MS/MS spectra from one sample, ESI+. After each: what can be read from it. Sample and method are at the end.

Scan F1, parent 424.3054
57.0705:10[C4H9+] 74.0970:100[C4H12N+] 75.1002:6 177.0365:6 193.0317:6 199.0051:5 404.1141:11
Interpretation: Best ion formula, uncertain: C24H42NO5+. tR 5.4 min.

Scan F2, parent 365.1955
71.0498:11[C4H7O+] 74.0970:100 81.0704:14[C6H9+] 90.9771:10 93.0702:29[C7H9+] 95.0859:17[C7H11+] 105.0703:13[C8H9+] 107.0857:28[C8H11+] 109.1016:14[C8H13+] 119.0857:12[C9H11+] 121.1013:20 123.1171:13[C9H15+] 131.0853:10 133.1013:14 145.1014:15 147.1167:16 149.0962:13[C10H13O+] 159.1166:21 167.1065:29[C10H15O2+ (C10H14O4 lost)] 171.1170:13 197.1316:11[C15H17+ (C5H12O6 lost)] 199.1481:10[C15H19+ (C5H10O6 lost)] 201.1637:68[C15H21+ (C5H8O6 lost)] 229.1583:12[C16H21O+ (C4H8O5 lost)] 247.1692:87[C16H23O2+ (C4H6O4 lost)] 273.1852:15[C18H25O2+ (C2H4O4 lost)] 283.1680:10 285.1849:16[C19H25O2+ (CH4O4 lost)] 287.2002:19[C19H27O2+ (CH2O4 lost)] 289.1808:11[C18H25O3+ (C2H4O3 lost)] 301.1794:14[C19H25O3+ (CH2O2 + H2O lost)] 303.1945:15 319.1897:18[C19H27O4+ (CH2O2 lost)] 333.2062:11 347.1833:14 365.1935:12[C20H29O6+ precursor]
Interpretation: Ion C20H29O6+, likely [M+H]+ of C20H28O6; structure open. tR 5.4 min.

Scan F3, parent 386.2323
74.0970:19[C4H12N+] 121.1013:7 147.0806:6[C10H11O+] 213.1275:5[C15H17O+ (C8H15NO3 lost)] 225.1270:27[C16H17O+ (C7H15NO3 lost)] 226.1311:5 251.1794:9[C19H23+ (C4H9NO4 lost)] 267.1740:100[C19H23O+ (C4H9NO3 lost)] 268.1772:24 269.1890:15 295.1691:5[C20H23O2+ (C3H9NO2 lost)] 312.1960:4[C20H26NO2+ (C3H6O2 lost)] 329.2101:8 344.2233:9 386.2318:9[C23H32NO4+ precursor]
Interpretation: Best ion formula, uncertain: C23H32NO4+. tR 5.5 min.

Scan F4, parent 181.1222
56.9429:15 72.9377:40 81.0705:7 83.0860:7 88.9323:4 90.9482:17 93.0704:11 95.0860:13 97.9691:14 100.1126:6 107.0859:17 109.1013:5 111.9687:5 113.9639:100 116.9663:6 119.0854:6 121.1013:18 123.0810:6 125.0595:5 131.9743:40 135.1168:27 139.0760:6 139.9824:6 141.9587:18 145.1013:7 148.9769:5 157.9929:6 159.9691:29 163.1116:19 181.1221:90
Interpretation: Ion formula C11H17O2+; adduct and structure open. This scan alone may not settle the call. Much of the strong signal is not assigned to this ion. tR 5.4 min.

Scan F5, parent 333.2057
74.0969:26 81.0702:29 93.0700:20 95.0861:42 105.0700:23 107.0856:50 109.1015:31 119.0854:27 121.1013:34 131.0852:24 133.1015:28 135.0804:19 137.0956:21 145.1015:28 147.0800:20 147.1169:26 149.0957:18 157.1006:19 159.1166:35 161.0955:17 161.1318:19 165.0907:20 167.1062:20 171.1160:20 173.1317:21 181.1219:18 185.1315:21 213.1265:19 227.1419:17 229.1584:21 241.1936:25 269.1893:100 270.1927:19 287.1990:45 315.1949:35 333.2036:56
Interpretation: Mass differences fit H2O to 315.1949, CH2O2 + H2O to 269.1893. Fragments with one fitting formula: 135.0804 C9H11O+, 119.0854 C9H11+, 109.1015 C8H13+, 107.0856 C8H11+, 105.0700 C8H9+, 93.0700 C7H9+, 81.0702 C6H9+, 74.0969 C4H12N+. tR 5.4 min.

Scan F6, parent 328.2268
74.0970:34[C4H12N+] 81.0704:33[C6H9+] 85.0652:17[C5H9O+] 93.0701:18[C7H9+] 95.0858:27[C7H11+] 107.0857:52[C8H11+] 109.1016:30[C8H13+] 119.0857:37[C9H11+] 131.0856:17 133.1012:27 135.0802:23[C9H11O+ (C12H19NO lost)] 145.1010:25 147.0804:90[C10H11O+ (C11H19NO lost)] 159.1170:20 161.0959:43[C11H13O+ (C10H17NO lost)] 169.1013:16[C13H13+ (C8H17NO2 lost)] 171.1160:22 183.1167:20[C14H15+ (C7H15NO2 lost)] 187.1118:45[C13H15O+ (C8H15NO lost)] 197.1330:18[C15H17+ (C6H13NO2 lost)] 209.1324:15[C16H17+ (C5H13NO2 lost)] 211.1475:24[C16H19+ (C5H11NO2 lost)] 213.1269:22[C15H17O+ (C6H13NO lost)] 225.1271:19[C16H17O+ (C5H13NO lost)] 227.1431:17[C16H19O+ (C5H11NO lost)] 251.1797:25[C19H23+ (C2H7NO2 lost)] 253.1947:21[C19H25+ (C2H5NO2 lost)] 257.1900:17[C18H25O+ (C3H5NO lost)] 267.1732:23 269.1541:15[C18H21O2+ (C3H9N lost)] 269.1892:98[C19H25O+ (C2H5NO lost)] 270.1925:19 271.2052:38[C19H27O+ (C2H3NO lost)] 283.1689:25[C19H23O2+ (C2H7N lost)] 285.1835:28 328.2272:100[C21H30NO2+ precursor]
Interpretation: Best ion formula, uncertain: C21H30NO2+. This scan alone may not settle the call. tR 5.5 min.

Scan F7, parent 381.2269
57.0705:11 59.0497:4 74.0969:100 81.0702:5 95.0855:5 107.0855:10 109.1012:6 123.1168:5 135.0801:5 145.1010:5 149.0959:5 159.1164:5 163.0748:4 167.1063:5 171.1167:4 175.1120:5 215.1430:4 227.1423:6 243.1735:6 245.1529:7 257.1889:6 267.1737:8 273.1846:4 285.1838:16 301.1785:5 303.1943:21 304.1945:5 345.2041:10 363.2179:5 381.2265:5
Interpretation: Ion C21H33O6+, likely [M+H]+ of C21H32O6; structure open. Much of the strong signal is not assigned to this ion. tR 5.4 min.

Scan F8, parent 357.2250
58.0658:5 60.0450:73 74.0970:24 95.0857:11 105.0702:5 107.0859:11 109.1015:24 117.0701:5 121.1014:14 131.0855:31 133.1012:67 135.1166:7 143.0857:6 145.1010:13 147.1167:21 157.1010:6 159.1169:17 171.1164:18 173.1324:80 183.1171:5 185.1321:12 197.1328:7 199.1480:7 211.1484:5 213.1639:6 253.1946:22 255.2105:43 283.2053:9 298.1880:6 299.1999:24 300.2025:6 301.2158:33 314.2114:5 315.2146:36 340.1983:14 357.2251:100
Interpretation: Best ion formula, uncertain: C22H30NO3+. What was isolated is the M+1 isotope of that ion. tR 5.4 min.

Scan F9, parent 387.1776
60.0450:10 74.0969:21 93.0703:7[C7H9+] 95.0859:8[C7H11+] 107.0858:23[C8H11+] 109.1014:15[C8H13+] 119.0856:6[C9H11+] 121.1012:33 123.1169:9[C9H15+] 131.0854:26 133.1011:13 145.1010:22 147.1167:20 149.0959:14[C10H13O+] 157.1011:10[C12H13+] 159.1166:8 171.1166:27 183.1171:7[C14H15+] 197.1322:14[C15H17+ (C5H11NaO6 lost)] 211.1483:11[C16H19+ (C4H9NaO6 lost)] 213.1634:14[C16H21+ (C4H7NaO6 lost)] 238.1714:9 253.1947:100 254.1985:18 271.2050:29 272.2081:6 312.2318:7 313.2153:49 314.2118:63 315.2164:11 327.1932:5 330.2424:20 331.2311:7 348.2526:10 371.1831:7 372.2530:13
Interpretation: Best ion formula, uncertain: C20H28NaO6+. tR 5.4 min.

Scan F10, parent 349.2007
71.0498:19[C4H7O+] 74.0969:61 81.0704:18[C6H9+] 93.0700:18[C7H9+] 95.0858:23[C7H11+] 105.0703:19[C8H9+] 107.0858:40[C8H11+] 109.1015:41[C8H13+] 119.0856:18[C9H11+] 121.0651:14[C8H9O+] 121.1013:27 133.1012:16 135.0805:21[C9H11O+] 137.0961:14[C9H13O+] 145.1014:15 147.1166:19 149.0958:19[C10H13O+] 151.0750:25[C9H11O2+ (C11H18O3 lost)] 153.0908:14[C9H13O2+ (C11H16O3 lost)] 159.1163:20 167.1067:16[C10H15O2+ (C10H14O3 lost)] 171.1168:67 173.1324:21 175.1113:14[C12H15O+ (C8H14O4 lost)] 189.1272:16[C13H17O+ (C7H12O4 lost)] 197.1320:19[C15H17+ (C5H12O5 lost)] 217.1220:33[C14H17O2+ (C6H12O3 lost)] 239.1792:15[C18H23+ (C2H6O5 lost)] 257.1894:100[C18H25O+ (C2H4O4 lost)] 258.1940:18 285.1836:40 287.2005:18[C19H27O2+ (CH2O3 lost)] 303.1942:24 331.1886:20 333.2046:16 349.2033:23[C20H29O5+ precursor]
Interpretation: Ion C20H29O5+, likely [M+H]+ of C20H28O5; structure open. tR 5.4 min.

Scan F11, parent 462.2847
57.0705:9[C4H9+] 60.0450:11[C2H6NO+] 69.0339:5[C4H5O+] 74.0970:100[C4H12N+] 75.1001:5 81.0702:7[C6H9+] 93.0705:5[C7H9+] 95.0859:10[C7H11+] 105.0700:4[C8H9+] 107.0857:6[C8H11+] 109.1012:7[C8H13+] 119.0857:5[C9H11+] 121.1015:8 131.0856:8 133.1014:6 145.1007:6 147.1165:9 149.0962:8[C10H13O+] 155.0847:15[C12H11+] 159.1172:10 169.1006:7[C13H13+] 171.1172:7 173.1329:7 183.1168:8[C14H15+] 185.1328:6[C14H17+] 188.1065:7[C12H14NO+] 197.1322:11[C15H17+] 211.1482:5[C16H19+] 217.9032:21 225.1642:16[C17H21+] 227.1784:6 267.2099:16[C20H27+ (C6H13NO6 lost)] 268.2121:6 303.3393:5 386.2324:12[C23H32NO4+ (C3H8O2 lost)] 444.2745:5[C26H38NO5+ (H2O lost)]
Interpretation: Ion C26H40NO6+, likely [M+H]+ of C26H39NO6; structure open. tR 5.4 min.

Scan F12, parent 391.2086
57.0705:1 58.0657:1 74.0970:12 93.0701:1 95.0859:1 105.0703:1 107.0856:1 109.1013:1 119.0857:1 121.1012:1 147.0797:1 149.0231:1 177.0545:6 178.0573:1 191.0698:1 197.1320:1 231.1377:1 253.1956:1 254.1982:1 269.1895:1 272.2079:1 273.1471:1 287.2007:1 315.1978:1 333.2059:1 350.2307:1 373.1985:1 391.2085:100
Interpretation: Ion formula C20H32NaO6+; adduct and structure open. This scan alone may not settle the call. tR 5.3 min.

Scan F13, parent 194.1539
58.0658:8[C3H8N+ (C9H12O lost)] 60.0450:46[C2H6NO+ (C10H14 lost)] 89.0597:4 93.0703:63[C7H9+ (C5H11NO lost)] 94.0734:5 107.0858:59[C8H11+ (C4H9NO lost)] 108.0891:7 109.1010:5[C8H13+ (C4H7NO lost)] 109.9588:6 135.0440:22 135.1168:39 136.1198:4 138.0660:4 141.9706:6 152.1433:100[C10H18N+ (C2H2O lost)] 153.1468:13 170.9729:6 194.1536:37[C12H20NO+ precursor]
Interpretation: Ion C12H20NO+, likely [M+H]+ of C12H19NO; structure open. tR 5.4 min.

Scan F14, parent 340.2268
57.0705:3[C4H9+] 69.0704:2[C5H9+] 74.0970:29[C4H12N+] 81.0704:3[C6H9+] 93.0701:2[C7H9+] 95.0858:3[C7H11+] 111.0808:2[C7H11O+] 131.0859:2 133.1012:2 137.0598:6[C8H9O2+] 146.0962:6[C10H12N+ (C12H18O2 lost)] 147.0797:4[C10H11O+ (C12H19NO lost)] 147.1168:3 155.0853:2[C12H11+ (C10H19NO2 lost)] 157.1015:3[C12H13+ (C10H17NO2 lost)] 160.1123:2[C11H14N+ (C11H16O2 lost)] 171.1164:2 172.1112:2 186.1282:3[C13H16N+ (C9H14O2 lost)] 188.1067:8[C12H14NO+ (C10H16O lost)] 195.1174:2[C15H15+ (C7H15NO2 lost)] 197.1310:2 210.1271:3[C15H16N+ (C7H14O2 lost)] 218.1699:9 225.1277:2[C16H17O+ (C6H13NO lost)] 228.1370:3 280.2054:6[C20H26N+ (C2H4O2 lost)] 283.1694:2[C19H23O2+ (C3H7N lost)] 283.2054:3[C20H27O+ (C2H3NO lost)] 297.1479:2 298.2162:19[C20H28NO+ (C2H2O lost)] 299.2209:3 309.1484:2 322.2161:18[C22H28NO+ (H2O lost)] 323.2190:5 340.2266:100[C22H30NO2+ precursor]
Interpretation: Ion C22H30NO2+, likely [M+H]+ of C22H29NO2; structure open. tR 5.4 min.

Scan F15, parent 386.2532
57.0704:11[C4H9+] 60.0451:51 74.0970:100 81.0701:8[C6H9+] 95.0856:11[C7H11+] 107.0855:15[C8H11+] 109.0646:8[C7H9O+] 109.1010:7[C8H13+] 119.0850:9[C9H11+] 121.1011:9 131.0854:9 133.1011:10 145.1006:8 147.0799:16[C10H11O+] 147.1163:8 161.0598:8[C10H9O2+] 171.1171:9 173.0956:7[C12H13O+] 187.1107:16 209.1322:7[C16H17+ (C4H19NO6 lost)] 211.1109:14[C15H15O+ (C5H21NO5 lost)] 217.7524:20 242.1167:8 251.1781:15 267.1737:51[C19H23O+ (CH13NO5 lost)] 268.1768:11 269.1896:38[C19H25O+ (CH11NO5 lost)] 270.1927:8 287.1996:9 297.1830:10 324.1937:8 328.1898:13 329.2098:13 333.2037:12 370.1995:10 371.1812:16
Interpretation: Best ion formula, uncertain: C20H36NO6+. tR 5.3 min.

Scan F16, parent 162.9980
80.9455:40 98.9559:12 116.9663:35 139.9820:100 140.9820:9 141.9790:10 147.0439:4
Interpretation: Reads as inorganic or metal-containing ion. tR 5.5 min.

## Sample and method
Source given for the study: environmental samples
Instrument: Q Exactive HF
Preparation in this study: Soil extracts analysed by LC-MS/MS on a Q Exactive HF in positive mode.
Method: positive mode LC-MS/MS, Q Exactive HF
Material: forest soil
Setting: forest
Project: Tuebingen Forest Soil Meta-Metabolome
